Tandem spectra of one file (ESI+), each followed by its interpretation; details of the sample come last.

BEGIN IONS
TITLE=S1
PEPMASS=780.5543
125.0012 4
146.9814 34 C2H5NaO4P+
184.0724 100
185.0740 5
361.2727 3
441.2331 3
575.4973 6
576.5042 4
577.5125 8
579.5381 7
597.4823 10
598.4872 6 C33H70NNaO4P+ (loss of C9H10O4)
598.5519 4
599.4984 12
600.4998 8 C38H66NO4+ (loss of C4H14NaO4P)
637.5561 4
639.5593 3
641.5779 12
642.5837 8
643.5936 3
721.4660 13
722.4782 5
722.5358 3
723.4935 14 C39H73NaO8P+ (loss of C3H7N)
724.4980 7
725.5079 5
777.6359 3
780.5437 16 precursor
END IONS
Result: Best ion formula, uncertain: C42H80NNaO8P+. Estimated probability 0.62. It comes off at 12.4 min.

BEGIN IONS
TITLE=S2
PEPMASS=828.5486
125.0002 3
146.9816 31 C2H5NaO4P+
148.9835 2
184.0730 100
185.0751 8
441.2356 3
478.3339 2
489.2303 2
513.2366 3
623.5023 8
624.4979 5
645.4831 54
646.4873 34
647.4953 12
648.4950 3
683.6110 2
769.4747 34 C43H71NaO8P+ (loss of C3H9N)
770.4767 19
771.4862 8 C43H73NaO8P+ (loss of C3H7N)
772.4973 4
773.4963 2
826.6439 3
828.5472 52 precursor
END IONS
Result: Best ion formula, uncertain: C46H80NNaO8P+. Class: Glycerophospholipids. Estimated probability 0.89. It comes off at 13.2 min.

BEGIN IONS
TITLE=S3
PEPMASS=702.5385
109.1033 8
111.1163 8 C8H15+
135.1120 15
151.1192 8
163.1455 7
175.1475 13 C13H19+
183.0403 8 C5H12O5P+
184.0718 100
193.2060 8
233.2251 8 C17H29+
247.2473 8
261.2209 9 C18H29O+
265.2530 8 C18H33O+
311.2541 12
313.2688 19
314.2825 8 C22H36N+
337.2641 12
339.2867 46 C21H39O3+
340.2917 25
341.2936 13
364.2639 12 C25H34NO+
366.2590 7
561.5307 7 C34H74O3P+ (loss of C5H3NO4)
563.5336 36
564.5382 21
575.5035 12 C37H67O4+ (loss of C2H10NO3P)
603.5534 8
699.4344 8
END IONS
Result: Best ion formula, uncertain: C39H77NO7P+. Estimated probability 0.80. It comes off at 13.9 min.

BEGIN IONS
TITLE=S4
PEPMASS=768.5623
95.0832 8
168.0628 5
184.0722 100
185.0765 7
186.0786 7
195.0035 13
204.0833 12
231.0755 6
249.2585 5 C18H33+
264.2705 5
265.2590 5
330.2679 7
341.3051 9
360.7120 5
417.6634 5
502.3311 6 C26H49NO6P+
563.5356 5 C37H71O3+
625.5090 10
627.5317 38
627.5911 9
628.5307 8
629.5491 17
630.5455 10
637.9811 5
709.5123 9 C41H74O7P+ (loss of CH5N3)
710.5045 7 C40H73NO7P+ (loss of C2H6N2)
711.5267 6 C41H76O7P+ (loss of CH3N3)
724.5207 5 C41H75NO7P+ (loss of CH4N2)
END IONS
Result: A weak lead: SM 37:6;O3, C42H75N2O7P, [M+NH4]+. Estimated probability 0.66. It comes off at 12.0 min.

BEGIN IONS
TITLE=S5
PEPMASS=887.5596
124.1203 5
155.0045 8
157.1024 7
171.1123 9
184.0700 14
201.1591 8
203.1821 6
267.2674 11 C18H35O+
283.0190 42 C8H12O9P+
284.0324 9
289.2560 7
341.3027 44 C21H41O3+
342.3088 11
361.2690 5
393.2959 6 C24H41O4+
395.3045 7
426.3183 6
511.8162 6
604.5414 6
626.5206 6
627.5318 100 C41H71O4+
628.5322 43
629.5450 28 C41H73O4+
630.5507 15
703.5621 8 C40H80O7P+ (loss of C7H4O6)
828.5570 6
885.5237 7
887.5639 8 precursor
END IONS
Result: A weak lead: PI 38:4, C47H83O13P, [M+H]+. Estimated probability 0.51. It comes off at 12.0 min.

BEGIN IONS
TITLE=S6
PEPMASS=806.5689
119.0859 3
124.9995 4 C2H6O4P+
146.9805 78
147.9895 4
151.1460 3
184.0728 100
185.0769 5
603.5297 26 C39H71O4+
604.5408 8
605.5447 11
621.4769 9
622.4820 4
623.4970 12
624.5032 5
625.5152 51
626.5157 22
626.6005 4
627.5273 15
665.5811 6
666.5917 3
667.5977 4
746.4749 4
747.4849 8
749.5068 47 C43H74O8P+ (loss of C3H7N)
750.5143 14
751.5195 13 C43H76O8P+ (loss of C3H5N)
804.5501 7
806.5587 15 precursor
END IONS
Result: A weak lead: PC 38:6, C46H80NO8P, [M+H]+. Estimated probability 0.61. It comes off at 12.3 min.

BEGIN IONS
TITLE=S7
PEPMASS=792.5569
98.9832 6 H4O4P+
105.0744 4
124.9995 6 C2H6O4P+
146.9818 4
184.0725 100
185.0766 24
186.0774 14
203.1714 4
310.3078 4 C20H40NO+
603.5288 11
604.5336 12
605.5479 15 C39H73O4+ (loss of C6H6NO4P)
606.5380 5
649.5287 4
650.5192 4
651.5336 28 C43H71O4+ (loss of C2H8NO4P)
652.5364 10
653.5436 9
654.5438 5
655.5599 12
747.4902 4 C43H72O8P+ (loss of C2H7N)
749.5112 4
788.6082 4
788.6270 5
789.6025 4
789.6172 8
790.5531 4
790.6141 7
END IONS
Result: The ion is C45H79NO8P+. A better scan would help confirm this. Estimated probability 0.94. It comes off at 14.0 min.

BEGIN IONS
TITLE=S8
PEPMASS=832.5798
124.9974 5
146.9813 17 C2H5NaO4P+
147.9807 3
184.0730 100
185.0747 6
186.0801 3
203.1741 3
267.2717 2
341.3044 3
385.2733 2
467.2472 2
490.2443 2
504.3420 2
575.5110 2
627.5314 5
628.5332 2
631.5721 3
647.4894 3
649.5133 26
650.5175 10
651.5369 10
652.5297 2
773.5085 20 C43H75NaO8P+ (loss of C3H9N)
774.5129 7
775.5179 6 C43H77NaO8P+ (loss of C3H7N)
776.5508 2
830.5295 3
832.5834 26 precursor
END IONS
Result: Best ion formula, uncertain: C46H84NNaO8P+. Estimated probability 0.61. It comes off at 13.9 min.

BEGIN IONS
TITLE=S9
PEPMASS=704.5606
95.0868 7
97.0613 7
97.1063 6
101.0163 7
113.1368 6
124.9987 7 C2H6O4P+
163.1445 6
165.1639 6 C12H21+
169.1549 7
184.0738 100
185.0753 10
186.0765 5
220.2120 6
237.2178 6
250.2731 7
279.2656 9 C19H35O+
280.2663 8
309.3036 6
339.2892 42 C21H39O3+
339.3293 6
340.2932 9
364.2565 9
393.2406 6 C19H38O6P+
439.2856 5
561.5162 10
562.5188 7 C36H68NO3+ (loss of C3H11O4P)
563.5338 20 C37H71O3+ (loss of C2H8NO4P)
575.4949 9
END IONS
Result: Best ion formula, uncertain: C39H79NO7P+. Estimated probability 0.76. It comes off at 13.9 min.

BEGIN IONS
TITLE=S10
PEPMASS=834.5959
135.1140 5
146.9813 37
184.0732 100
185.0753 6
207.9975 8
490.2299 5
575.5018 8 C37H67O4+
577.5247 6
627.5289 5
628.5433 5 C37H75NO4P+
629.5449 9
630.5442 5 C40H72NO4+
649.5143 23
650.5189 12
650.5837 11
651.5310 36
652.5350 9
652.5475 12
653.5554 10
773.5102 9
774.5023 6
774.5522 7
775.5156 14
775.5657 10 C46H80O7P+ (loss of C2H5NO)
776.5858 8
778.6019 6
832.5851 11
834.5994 36 precursor
END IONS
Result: Likely formula C48H84NO8P ([M+H]+, ion C48H85NO8P+). Class: Glycerophospholipids. Estimated probability 0.84. It comes off at 11.8 min.

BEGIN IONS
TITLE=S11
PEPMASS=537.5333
107.0508 3
116.1098 4
123.1157 3
218.1643 3
252.2645 9
253.2827 4
254.2392 4
256.2627 4 C16H34NO+
257.2607 3
264.2676 88 C18H34N+
265.2711 22
266.2770 6
272.2790 3
280.8643 3
281.2942 21 C18H37N2+
282.2782 100 C18H36NO+
283.2832 22
284.2940 10 C18H38NO+
299.3026 31 C18H39N2O+
300.3111 13
311.3121 3
443.2324 3
453.7820 3
502.4940 4 C34H64NO+ (loss of H2O + NH3)
504.5170 5
519.5311 4
520.5027 6
522.5209 4
END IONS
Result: Best ion formula, uncertain: C34H69N2O2+. Estimated probability 0.63. It comes off at 14.0 min.
Candidates for C34H68N2O2 [M+H]+, with the chance of each: N-[2-(hexadecanoylamino)ethyl]hexadecanamide, CCCCCCCCCCCCCCCC(=O)NCCNC(=O)CCCCCCCCCCCCCCC, p=0.33 | N-(2-aminoethyl)-N-hexadecanoylhexadecanamide, CCCCCCCCCCCCCCCC(=O)N(CCN)C(=O)CCCCCCCCCCCCCCC, p=0.04 | not listed, p=0.63

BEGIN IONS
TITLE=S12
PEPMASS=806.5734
146.9815 50
161.1333 3
184.0723 100
185.0732 7
263.2378 4 C18H31O+
478.3297 5 C24H49NO6P+
601.5190 3
603.5336 12 C39H71O4+
604.5397 6
605.5436 6
619.5768 4 C44H75O+ (loss of C2H6NO7P)
622.4898 5
623.4940 8
624.4949 4
625.5159 47
626.5146 14
627.5356 8
665.5873 6 C45H77O3+ (loss of CH4NO5P)
666.5909 5
667.5971 7
668.5986 6 C44H78NO3+ (loss of C2H3O5P)
745.4818 4
747.4904 4 C43H72O8P+ (loss of C3H9N)
749.5041 28 C43H74O8P+ (loss of C3H7N)
750.5150 15
751.5209 10 C43H76O8P+ (loss of C3H5N)
804.5538 4
806.5618 8 precursor
END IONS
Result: A weak lead: PC 38:6, C46H80NO8P, [M+H]+. Estimated probability 0.60. It comes off at 12.0 min.

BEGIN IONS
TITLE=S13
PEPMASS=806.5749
124.9976 5
146.9810 57
164.9931 5 C4H6O5P+
184.0727 100
186.0761 5
207.9986 7 C5H7NO6P+
221.1849 4
465.2508 6
599.4976 5
601.5248 4
603.5338 18 C39H71O4+
605.5583 4
621.4847 10
623.4983 14
624.5083 10
625.5154 41
626.5239 14
627.5198 8
665.5880 8 C45H77O3+ (loss of CH4NO5P)
666.5871 5
667.6072 10
745.4651 5
747.4761 8
748.4845 5 C42H71NO8P+ (loss of C4H10)
749.5037 39 C43H74O8P+ (loss of C3H7N)
750.5075 17
751.5228 13 C43H76O8P+ (loss of C3H5N)
804.5475 8
END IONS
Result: Likely formula C46H80NO8P ([M+H]+, ion C46H81NO8P+). Estimated probability 0.84. It comes off at 11.9 min.

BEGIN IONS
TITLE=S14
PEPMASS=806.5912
111.1227 3
145.9195 2
146.9818 19
161.1306 2
184.0721 100
263.1193 3
302.1942 3
385.2737 2
387.2899 3
526.3304 3
603.5383 8
604.5512 4
605.5615 3
619.6758 3
621.4871 2
623.5044 3
624.5098 3
625.5130 15
626.5083 6
663.5817 3
665.5784 7 C38H82O6P+ (loss of C5H3NO4)
666.5817 3
667.5989 4
743.0282 2
747.4926 3
749.5096 12
750.5060 5
750.6208 3
END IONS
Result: Best ion formula, uncertain: C43H85NO10P+. A better scan would help confirm this. Estimated probability 0.69. It comes off at 14.1 min.

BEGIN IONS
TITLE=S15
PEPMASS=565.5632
73.9894 8
117.9571 6
239.2330 8
252.2728 7
264.2640 21
265.2751 7
281.2942 23 C18H37N2+
282.2766 100 C18H36NO+
283.2810 9
284.2812 6
299.3028 37 C18H39N2O+
300.3013 13
300.3254 7 C19H42NO+
309.3254 27 C20H41N2+
310.2215 9
310.3086 74 C20H40NO+
311.3179 6
312.3162 7
323.9536 5
327.3341 18 C20H43N2O+
328.3330 12
456.0317 8
547.5504 6 C36H71N2O+ (loss of H2O)
549.5754 9
562.3203 6
563.3449 11
563.3780 8
563.4158 6
END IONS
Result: [M+H]+ of C36H72N2O2; a weak lead is N-[2-(hexadecanoylamino)ethyl]octadecanamide, CCCCCCCCCCCCCCCCCC(=O)NCCNC(=O)CCCCCCCCCCCCCCC or something close to it. Estimated probability 0.70. It comes off at 14.4 min.
Candidates for C36H72N2O2 [M+H]+, with the chance of each: N-[2-(hexadecanoylamino)ethyl]octadecanamide, CCCCCCCCCCCCCCCCCC(=O)NCCNC(=O)CCCCCCCCCCCCCCC, p=0.70 | not listed, p=0.30

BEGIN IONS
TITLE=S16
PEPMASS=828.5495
125.0016 4
146.9815 25 C2H5NaO4P+
184.0729 100
185.0770 7
513.2452 4
514.2387 3
623.4988 14
624.5081 3
625.5089 3
645.4824 55
646.4869 23
647.4910 13
649.5198 5 C43H69O4+ (loss of C3H11NNaO4P)
769.4748 37 C43H71NaO8P+ (loss of C3H9N)
770.4835 17 C43H72NaO8P+•
771.4865 7
772.4834 3
773.5078 3
826.6505 2
828.5495 59 precursor
END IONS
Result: Best ion formula, uncertain: C46H80NNaO8P+. Estimated probability 0.89. It comes off at 13.1 min.

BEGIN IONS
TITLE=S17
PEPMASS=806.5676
146.9817 79
184.0727 100
185.0758 8
465.2323 4
507.3665 4
601.5270 4
603.5322 27 C39H71O4+
604.5322 10
605.5435 3
621.4890 6
622.4874 4
623.4955 9
624.5089 6
624.5621 4
625.5160 50
626.5201 17
627.5231 11
665.5825 5 C45H77O3+ (loss of CH4NO5P)
666.5875 5
667.6008 9 C45H79O3+ (loss of CH2NO5P)
745.4709 5
747.4929 7 C43H72O8P+ (loss of C3H9N)
748.5709 4
749.5093 41 C43H74O8P+ (loss of C3H7N)
750.5092 18 C42H73NO8P+ (loss of C4H8)
751.5218 18 C43H76O8P+ (loss of C3H5N)
804.5541 5
806.5665 11 precursor
END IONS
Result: A weak lead: PC 38:6, C46H80NO8P, [M+H]+. Estimated probability 0.60. It comes off at 12.3 min.

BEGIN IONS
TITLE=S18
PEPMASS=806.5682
124.9992 5 C2H6O4P+
146.9809 77
147.9832 5
184.0731 100
185.0781 4
465.2362 7 C25H38O6P+
602.5107 3
603.5306 20 C39H71O4+
604.5344 9
605.5461 7 C39H73O4+
621.4797 8 C34H70O7P+ (loss of C12H11NO)
622.4809 4
623.5026 10
625.5129 46
626.5167 14
627.5298 14 C41H71O4+ (loss of C5H10NO4P)
665.5856 6 C45H77O3+ (loss of CH4NO5P)
666.5916 4
667.5837 5
745.4658 6
747.4938 13 C43H72O8P+ (loss of C3H9N)
748.4861 5 C42H71NO8P+ (loss of C4H10)
748.5322 5
749.5068 51 C43H74O8P+ (loss of C3H7N)
750.5034 16 C42H73NO8P+ (loss of C4H8)
751.5280 13 C43H76O8P+ (loss of C3H5N)
804.5565 9
806.5706 16 precursor
END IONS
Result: A weak lead: PC 38:6, C46H80NO8P, [M+H]+. Estimated probability 0.61. It comes off at 12.1 min.

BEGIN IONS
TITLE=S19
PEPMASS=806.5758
146.9809 59
184.0719 100
185.0745 6
207.9984 5 C5H7NO6P+
469.2708 4 C25H42O6P+
599.5028 3
603.5334 20 C39H71O4+
604.5370 6
605.5540 4
621.4912 6
623.5033 11
624.5040 3
625.5162 37
626.5150 14 C40H68NO4+ (loss of C6H13O4P)
627.5259 11
665.5872 9 C45H77O3+ (loss of CH4NO5P)
666.5854 7
667.5998 5 C45H79O3+ (loss of CH2NO5P)
668.6177 4
669.6145 6 C45H81O3+ (loss of CNO5P)
745.4871 5
747.4822 9
748.4905 5 C42H71NO8P+ (loss of C4H10)
749.5027 31
750.5132 14 C43H75O8P+•
751.5145 9
804.5547 9
806.5740 15 precursor
END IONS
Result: A weak lead: PC 38:6, C46H80NO8P, [M+H]+. Estimated probability 0.60. It comes off at 11.9 min.

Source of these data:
Organism: Mus musculus
Instrument: maXis
Preparation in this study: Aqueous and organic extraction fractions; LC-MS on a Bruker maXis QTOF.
Extract: aqueous
Data set: Mouse dataset
